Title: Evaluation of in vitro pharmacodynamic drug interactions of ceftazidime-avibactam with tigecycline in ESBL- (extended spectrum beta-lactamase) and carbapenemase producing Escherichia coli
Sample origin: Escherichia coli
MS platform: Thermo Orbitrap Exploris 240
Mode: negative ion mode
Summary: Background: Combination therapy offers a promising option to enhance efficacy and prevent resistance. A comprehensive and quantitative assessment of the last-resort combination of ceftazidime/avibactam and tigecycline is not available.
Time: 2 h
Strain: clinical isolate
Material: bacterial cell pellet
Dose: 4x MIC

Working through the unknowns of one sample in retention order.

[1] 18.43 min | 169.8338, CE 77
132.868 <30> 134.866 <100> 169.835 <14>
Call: Reads as inorganic or metal-containing ion.

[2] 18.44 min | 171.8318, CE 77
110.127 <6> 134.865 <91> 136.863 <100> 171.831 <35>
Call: Reads as inorganic or metal-containing ion. A better scan would help confirm this.

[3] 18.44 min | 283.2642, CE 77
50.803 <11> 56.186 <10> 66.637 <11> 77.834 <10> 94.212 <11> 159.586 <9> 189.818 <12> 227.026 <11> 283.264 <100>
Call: Tentative composition C18H35O2-. A better scan would help confirm this.

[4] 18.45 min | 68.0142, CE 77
41.666 <6> 47.961 <5> 50.004 <58>(C3N- (loss of H2O)) 50.642 <6> 60.033 <7> 68.014 <100>(precursor)
Call: C3H2NO-; most likely C3H3NO as [M-H]-. No structure assigned.
Structure candidates for C3H3NO [M-H]-, most likely first: 2-aminocycloprop-2-en-1-one, Nc1cc1=O, p=8% | Propiolamide, C#CC(N)=O, p=6% | 2-hydroxyprop-2-enenitrile, C=C(O)C#N, p=4% | none of these, p=82%

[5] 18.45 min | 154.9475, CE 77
49.983 <10> 60.686 <12> 73.641 <10> 76.970 <24>(CHO2S- (loss of CH2O2S)) 154.948 <100>(precursor)
Call: Tentative composition C2H3O4S2-. A better scan would help confirm this. The spectrum may be mixed.

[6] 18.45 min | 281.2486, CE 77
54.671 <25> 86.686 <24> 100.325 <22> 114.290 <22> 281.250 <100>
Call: The ion is C18H33O2-. A better scan would help confirm this.

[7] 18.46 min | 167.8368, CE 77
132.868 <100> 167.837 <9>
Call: Reads as inorganic or metal-containing ion. A better scan would help confirm this.

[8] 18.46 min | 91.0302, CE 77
50.004 <64>(C3N- (loss of C2H3N)) 50.604 <18> 63.079 <20> 91.030 <100>(precursor)
Call: The ion is C5H3N2-. A better scan would help confirm this.

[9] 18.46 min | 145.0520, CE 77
73.073 <31> 118.042 <100>(C6H4N3- (loss of HCN)) 127.467 <35> 140.327 <27>
Call: C7H5N4-; most likely C7H6N4 as [M-H]-. No structure assigned. A better scan would help confirm this.

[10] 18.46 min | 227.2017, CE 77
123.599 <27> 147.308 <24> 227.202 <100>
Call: Tentative composition C14H27O2-. A better scan would help confirm this.

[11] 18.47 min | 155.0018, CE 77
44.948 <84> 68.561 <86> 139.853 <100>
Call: Tentative composition C3H7O5S-. A better scan would help confirm this.

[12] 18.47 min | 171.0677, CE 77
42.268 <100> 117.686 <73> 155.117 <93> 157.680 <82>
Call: The ion is C9H7N4-. A better scan would help confirm this. Some main peaks are unassigned, so the spectrum may be mixed. The spectrum may be mixed.

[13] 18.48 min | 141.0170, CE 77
59.014 <100>(C2H3O2- (loss of C2H3NaO2))
Call: Tentative composition C4H6NaO4-. This ion alone may not settle the call.

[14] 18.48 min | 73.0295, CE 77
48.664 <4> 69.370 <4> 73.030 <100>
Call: The ion is C3H5O2-. A better scan would help confirm this.

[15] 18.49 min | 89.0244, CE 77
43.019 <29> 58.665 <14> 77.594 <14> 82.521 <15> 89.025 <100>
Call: The ion is C3H5O3-. A better scan would help confirm this.

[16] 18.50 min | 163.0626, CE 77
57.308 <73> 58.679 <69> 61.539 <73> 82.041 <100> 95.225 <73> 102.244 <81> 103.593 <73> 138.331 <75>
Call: The ion is C7H7N4O-. A better scan would help confirm this. Some main peaks are unassigned, so the spectrum may be mixed.

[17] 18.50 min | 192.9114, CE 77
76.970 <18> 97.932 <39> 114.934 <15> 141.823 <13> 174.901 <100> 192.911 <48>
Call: Reads as inorganic or metal-containing ion. A better scan would help confirm this.

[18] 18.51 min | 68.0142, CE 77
50.004 <100>(C3N- (loss of H2O)) 61.372 <5> 68.014 <94>(precursor)
Call: C3H2NO-; most likely C3H3NO as [M-H]-. No structure assigned. A better scan would help confirm this.

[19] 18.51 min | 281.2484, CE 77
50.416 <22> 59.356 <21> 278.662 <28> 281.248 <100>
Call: The ion is C18H33O2-. A better scan would help confirm this.

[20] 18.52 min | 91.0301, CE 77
40.019 <24> 50.004 <45>(C3N- (loss of C2H3N)) 91.030 <100>(precursor)
Call: The ion is C5H3N2-. A better scan would help confirm this.

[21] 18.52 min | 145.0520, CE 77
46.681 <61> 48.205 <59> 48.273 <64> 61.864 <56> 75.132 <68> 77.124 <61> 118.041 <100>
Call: The ion is C7H5N4-. A better scan would help confirm this. Some main peaks are unassigned, so the spectrum may be mixed.

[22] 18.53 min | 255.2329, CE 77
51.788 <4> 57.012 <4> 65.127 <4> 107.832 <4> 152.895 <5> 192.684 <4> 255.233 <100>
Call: Tentative composition C16H31O2-. A better scan would help confirm this.

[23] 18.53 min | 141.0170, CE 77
59.014 <100>(C2H3O2- (loss of C2H3NaO2))
Call: Tentative composition C4H6NaO4-. This ion alone may not settle the call.

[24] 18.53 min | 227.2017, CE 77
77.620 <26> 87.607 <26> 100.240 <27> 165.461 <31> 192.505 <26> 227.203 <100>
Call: Tentative composition C14H27O2-. A better scan would help confirm this. Some main peaks are unassigned, so the spectrum may be mixed.

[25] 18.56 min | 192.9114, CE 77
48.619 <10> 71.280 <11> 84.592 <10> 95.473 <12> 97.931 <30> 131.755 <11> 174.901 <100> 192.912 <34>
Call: Reads as inorganic or metal-containing ion. A better scan would help confirm this.

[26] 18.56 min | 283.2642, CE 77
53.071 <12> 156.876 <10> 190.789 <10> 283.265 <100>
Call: The ion is C18H35O2-.

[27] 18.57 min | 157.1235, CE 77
56.164 <16> 57.526 <16> 59.014 <100>(C2H3O2- (loss of C7H14)) 59.789 <16> 130.042 <19> 157.123 <87>(precursor)
Call: C9H17O2-; most likely C9H18O2 as [M-H]-. No structure assigned. The spectrum may be mixed.

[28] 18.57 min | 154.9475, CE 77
76.970 <43>(CHO2S- (loss of CH2O2S)) 86.037 <17> 119.898 <16> 154.948 <100>(precursor)
Call: Tentative composition C2H3O4S2-. A better scan would help confirm this. The spectrum may be mixed.

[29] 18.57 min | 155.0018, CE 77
54.090 <35> 59.014 <34>(C2H3O2- (loss of CH4O3S)) 76.970 <100>(CHO2S- (loss of C2H6O3))
Call: Tentative composition C3H7O5S-.
Structure candidates, most likely first: LLQ, O=S(=O)(O)CC(O)CO as [M-H]-, p=6% | methyl hydroxymethanesulfinate, COS(=O)CO as [M+HCOO]-, p=4% | 1,2,3-trihydroxypropane-1-sulfinic acid, O=S(O)C(O)C(O)CO as [M-H]-, p=4% | none of these, p=86%
